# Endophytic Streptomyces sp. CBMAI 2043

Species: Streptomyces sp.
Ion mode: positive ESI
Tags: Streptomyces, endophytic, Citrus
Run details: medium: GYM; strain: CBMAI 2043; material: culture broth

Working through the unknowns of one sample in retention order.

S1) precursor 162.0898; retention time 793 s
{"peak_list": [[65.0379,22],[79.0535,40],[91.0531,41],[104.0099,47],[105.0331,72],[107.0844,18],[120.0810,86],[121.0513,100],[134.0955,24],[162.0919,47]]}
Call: Peaks explained: 120.0810 C8H10N+, 105.0331 C7H5O+. Likely formula C10H11NO ([M+H]+, ion C10H12NO+). Confidence 0.84.

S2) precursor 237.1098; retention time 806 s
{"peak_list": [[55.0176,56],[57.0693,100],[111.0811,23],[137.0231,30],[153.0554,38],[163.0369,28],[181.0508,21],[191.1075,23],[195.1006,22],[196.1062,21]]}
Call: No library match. No confident formula. Neutral losses: C2H2O to 195.1006, CH2O2 to 191.1075. Fragments with one fitting formula: 57.0693 C4H9+, 55.0176 C3H3O+.

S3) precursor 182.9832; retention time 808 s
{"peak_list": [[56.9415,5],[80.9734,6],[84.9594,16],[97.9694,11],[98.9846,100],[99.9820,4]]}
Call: Reads as inorganic or metal-containing ion. Confidence 0.80.

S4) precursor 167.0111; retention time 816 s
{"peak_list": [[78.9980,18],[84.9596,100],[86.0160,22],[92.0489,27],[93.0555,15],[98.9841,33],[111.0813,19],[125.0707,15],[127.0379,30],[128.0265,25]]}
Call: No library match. No confident formula. Fragments with one fitting formula: 92.0489 C6H6N+.

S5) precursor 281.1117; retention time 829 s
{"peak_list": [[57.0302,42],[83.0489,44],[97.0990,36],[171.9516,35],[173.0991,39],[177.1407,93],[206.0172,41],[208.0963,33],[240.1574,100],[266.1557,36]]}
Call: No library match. No confident formula. Fragments with one fitting formula: 83.0489 C5H7O+.

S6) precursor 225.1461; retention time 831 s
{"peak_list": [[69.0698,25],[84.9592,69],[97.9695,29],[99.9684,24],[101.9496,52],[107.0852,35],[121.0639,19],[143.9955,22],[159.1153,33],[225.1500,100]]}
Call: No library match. No confident formula. Fragments with one fitting formula: 69.0698 C5H9+.

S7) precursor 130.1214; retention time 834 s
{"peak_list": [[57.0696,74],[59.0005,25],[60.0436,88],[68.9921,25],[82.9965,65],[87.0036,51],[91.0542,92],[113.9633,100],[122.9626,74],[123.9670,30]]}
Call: Assigned ions: 60.0436 C2H6NO+, 57.0696 C4H9+. Likely formula C7H15NO ([M+H]+, ion C7H16NO+). Much of the strong signal is not assigned to this ion.

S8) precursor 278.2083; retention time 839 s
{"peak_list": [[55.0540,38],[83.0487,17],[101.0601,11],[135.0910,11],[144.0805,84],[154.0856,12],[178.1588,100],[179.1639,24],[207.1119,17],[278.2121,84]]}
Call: Assigned ions: 178.1588 C12H20N+, 154.0856 C8H12NO2+, 144.0805 C10H10N+, 101.0601 C5H9O2+, 83.0487 C5H7O+, 55.0540 C4H7+. Ion formula probably C17H28NO2+. Confidence 0.83.

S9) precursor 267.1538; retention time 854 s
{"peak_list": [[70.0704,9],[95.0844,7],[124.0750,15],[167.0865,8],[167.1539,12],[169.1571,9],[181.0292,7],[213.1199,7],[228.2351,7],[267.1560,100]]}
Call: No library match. No confident formula. Fragments with one fitting formula: 167.1539 C10H19N2+.

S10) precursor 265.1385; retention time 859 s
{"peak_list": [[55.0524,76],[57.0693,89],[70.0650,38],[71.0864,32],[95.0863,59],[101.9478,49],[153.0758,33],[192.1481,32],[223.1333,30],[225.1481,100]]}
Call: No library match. No confident formula. Fragments with one fitting formula: 153.0758 C5H13O5+, 70.0650 C4H8N+, 57.0693 C4H9+.

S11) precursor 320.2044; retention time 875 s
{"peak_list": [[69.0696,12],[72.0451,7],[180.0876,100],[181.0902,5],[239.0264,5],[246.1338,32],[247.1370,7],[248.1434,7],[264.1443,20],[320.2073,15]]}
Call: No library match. No confident formula. Neutral losses: C4H8 to 264.1443. Fragments with one fitting formula: 69.0696 C5H9+.

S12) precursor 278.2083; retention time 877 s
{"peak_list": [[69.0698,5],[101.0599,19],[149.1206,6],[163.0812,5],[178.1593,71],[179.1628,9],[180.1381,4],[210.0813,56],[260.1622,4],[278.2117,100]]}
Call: Fragment formulas: 178.1593 C12H20N+, 101.0599 C5H9O2+. Ion formula probably C17H28NO2+. Confidence 0.79.

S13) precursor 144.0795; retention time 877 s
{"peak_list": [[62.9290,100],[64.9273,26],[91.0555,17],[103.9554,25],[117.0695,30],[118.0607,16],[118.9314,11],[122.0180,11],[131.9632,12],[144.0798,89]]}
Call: Ion formula probably C10H10N+. Much of the strong signal is not assigned to this ion.

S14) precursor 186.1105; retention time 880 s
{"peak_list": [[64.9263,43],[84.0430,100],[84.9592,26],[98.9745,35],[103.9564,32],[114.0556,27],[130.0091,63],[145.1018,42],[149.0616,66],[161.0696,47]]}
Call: The ion is C9H16NO3+. A better scan would help confirm this. Much of the strong signal is not assigned to this ion.

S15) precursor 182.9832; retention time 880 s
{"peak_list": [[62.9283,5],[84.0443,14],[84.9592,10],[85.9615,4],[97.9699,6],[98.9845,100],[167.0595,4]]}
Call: Reads as inorganic or metal-containing ion. Confidence 0.80.

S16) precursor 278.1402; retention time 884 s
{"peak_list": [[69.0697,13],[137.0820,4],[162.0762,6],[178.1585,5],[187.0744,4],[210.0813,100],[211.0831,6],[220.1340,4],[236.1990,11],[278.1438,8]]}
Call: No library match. No confident formula. Fragments with one fitting formula: 69.0697 C5H9+.

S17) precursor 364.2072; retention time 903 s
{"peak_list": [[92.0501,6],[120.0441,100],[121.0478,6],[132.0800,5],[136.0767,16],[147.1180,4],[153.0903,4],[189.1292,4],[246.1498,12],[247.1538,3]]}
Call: Assigned ions: 120.0441 C7H6NO+, 92.0501 C6H6N+. Tentatively CC(C=CC(=O)O)C(O)C(C)CC(C)C(O)CC(=O)c1ccc(N)cc1 (C20H29NO5, [M+H]+). Confidence 0.65.
Structure candidates for C20H29NO5 [M+H]+, most likely first: 0.65 CC(C=CC(=O)O)C(O)C(C)CC(C)C(O)CC(=O)c1ccc(N)cc1; 0.35 none of these

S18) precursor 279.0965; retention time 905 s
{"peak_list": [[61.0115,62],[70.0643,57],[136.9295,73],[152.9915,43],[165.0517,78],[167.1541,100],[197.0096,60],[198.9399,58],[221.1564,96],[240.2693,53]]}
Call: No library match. No confident formula.

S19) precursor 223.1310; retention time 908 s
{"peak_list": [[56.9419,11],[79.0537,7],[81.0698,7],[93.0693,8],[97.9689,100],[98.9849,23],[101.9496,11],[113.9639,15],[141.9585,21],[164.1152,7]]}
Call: Assigned ions: 93.0693 C7H9+, 81.0698 C6H9+, 79.0537 C6H7+. Ion formula probably C13H19O3+. Much of the strong signal is not assigned to this ion.

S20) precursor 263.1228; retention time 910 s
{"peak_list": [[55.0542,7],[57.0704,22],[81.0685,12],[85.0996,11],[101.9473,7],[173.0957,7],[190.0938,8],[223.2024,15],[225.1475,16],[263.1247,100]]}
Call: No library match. No confident formula. Fragments with one fitting formula: 57.0704 C4H9+, 55.0542 C4H7+.

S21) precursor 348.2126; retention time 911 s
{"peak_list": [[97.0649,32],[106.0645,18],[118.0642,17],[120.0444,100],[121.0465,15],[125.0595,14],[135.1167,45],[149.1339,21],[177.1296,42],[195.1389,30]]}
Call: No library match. No confident formula. Fragments with one fitting formula: 135.1167 C10H15+, 125.0595 C7H9O2+, 106.0645 C7H8N+, 97.0649 C6H9O+.

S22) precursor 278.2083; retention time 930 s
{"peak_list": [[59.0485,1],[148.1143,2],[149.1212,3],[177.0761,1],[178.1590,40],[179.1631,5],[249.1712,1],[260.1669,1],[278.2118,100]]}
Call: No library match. Formula candidates: C17H28NO2+ 0.45.

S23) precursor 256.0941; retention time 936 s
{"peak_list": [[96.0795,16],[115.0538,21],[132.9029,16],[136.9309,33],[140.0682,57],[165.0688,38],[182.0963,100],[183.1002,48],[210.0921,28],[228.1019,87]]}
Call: Assigned ions: 228.1019 C14H14NO2+, 210.0921 C14H12NO+, 182.0963 C13H12N+, 115.0538 C9H7+. Ion formula probably C15H14NO3+.

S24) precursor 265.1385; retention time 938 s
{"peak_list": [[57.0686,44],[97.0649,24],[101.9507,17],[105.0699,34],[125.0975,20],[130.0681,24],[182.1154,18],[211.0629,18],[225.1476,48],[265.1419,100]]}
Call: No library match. No confident formula. Fragments with one fitting formula: 105.0699 C8H9+, 97.0649 C6H9O+.

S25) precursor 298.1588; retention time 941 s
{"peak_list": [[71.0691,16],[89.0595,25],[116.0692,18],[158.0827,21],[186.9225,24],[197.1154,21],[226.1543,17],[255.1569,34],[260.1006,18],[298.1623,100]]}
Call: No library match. No confident formula. Fragments with one fitting formula: 89.0595 C4H9O2+.

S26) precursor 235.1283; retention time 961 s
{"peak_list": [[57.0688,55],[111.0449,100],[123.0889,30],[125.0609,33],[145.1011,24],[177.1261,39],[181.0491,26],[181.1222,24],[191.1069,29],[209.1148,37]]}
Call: Ion formula probably C12H20NaO3+. The call may need more than this one scan. Confidence 0.64.

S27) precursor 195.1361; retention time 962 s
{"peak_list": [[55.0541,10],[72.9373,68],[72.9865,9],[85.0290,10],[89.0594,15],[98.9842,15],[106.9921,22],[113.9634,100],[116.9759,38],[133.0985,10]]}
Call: Ion formula probably C12H19O2+. Much of the strong signal is not assigned to this ion.

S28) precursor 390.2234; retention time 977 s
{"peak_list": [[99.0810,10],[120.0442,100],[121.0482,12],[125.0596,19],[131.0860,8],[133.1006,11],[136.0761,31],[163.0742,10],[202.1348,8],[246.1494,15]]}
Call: Fragment formulas: 136.0761 C8H10NO+, 120.0442 C7H6NO+. Ion formula probably C22H32NO5+. Confidence 0.83.

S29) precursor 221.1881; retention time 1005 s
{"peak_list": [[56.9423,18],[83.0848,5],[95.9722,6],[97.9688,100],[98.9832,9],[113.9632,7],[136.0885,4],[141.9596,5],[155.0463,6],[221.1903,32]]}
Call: Ion formula probably C15H25O+. Much of the strong signal is not assigned to this ion.

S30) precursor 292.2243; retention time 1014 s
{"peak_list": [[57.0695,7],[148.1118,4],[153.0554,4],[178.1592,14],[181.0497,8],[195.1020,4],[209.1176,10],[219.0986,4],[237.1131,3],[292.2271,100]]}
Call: Peaks explained: 178.1592 C12H20N+, 57.0695 C4H9+. The ion is C18H30NO2+.

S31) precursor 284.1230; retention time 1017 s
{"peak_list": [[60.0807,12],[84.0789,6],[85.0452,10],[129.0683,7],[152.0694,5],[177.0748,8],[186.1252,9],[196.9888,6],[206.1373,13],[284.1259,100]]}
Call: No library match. No confident formula. Fragments with one fitting formula: 60.0807 C3H10N+.

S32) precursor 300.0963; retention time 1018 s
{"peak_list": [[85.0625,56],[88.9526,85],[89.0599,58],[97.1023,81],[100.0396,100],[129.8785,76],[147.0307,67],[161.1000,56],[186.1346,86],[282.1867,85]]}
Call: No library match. No confident formula. Fragments with one fitting formula: 100.0396 C4H6NO2+, 89.0599 C4H9O2+.

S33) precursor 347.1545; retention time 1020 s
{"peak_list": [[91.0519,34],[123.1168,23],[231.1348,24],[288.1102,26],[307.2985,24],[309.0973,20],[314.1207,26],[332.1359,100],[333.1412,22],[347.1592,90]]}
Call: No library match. No confident formula. Fragments with one fitting formula: 123.1168 C9H15+.

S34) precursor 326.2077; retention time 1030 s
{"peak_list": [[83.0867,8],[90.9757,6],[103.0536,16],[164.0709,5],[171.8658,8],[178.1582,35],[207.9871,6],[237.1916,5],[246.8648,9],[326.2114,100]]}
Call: The ion is C21H28NO2+. A better scan would help confirm this.
